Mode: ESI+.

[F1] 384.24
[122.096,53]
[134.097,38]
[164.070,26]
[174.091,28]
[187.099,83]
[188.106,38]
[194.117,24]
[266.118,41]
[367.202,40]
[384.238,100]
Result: Small ions: 174.091 C11H12NO+, 134.097 C9H12N+, 122.096 C8H12N+. It comes off at 182 s.

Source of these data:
Species: Euphorbiaceae
MS platform: Q-Exactive Plus
Preparation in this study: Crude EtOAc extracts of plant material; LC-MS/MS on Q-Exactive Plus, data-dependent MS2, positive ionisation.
Setting: New Caledonia
Method: Q-Exactive Plus, ddMS2, positive mode
Extract: ethyl acetate
Material: plant crude extract
Data set: New Caledonian Euphorbiaceae part2
Accession: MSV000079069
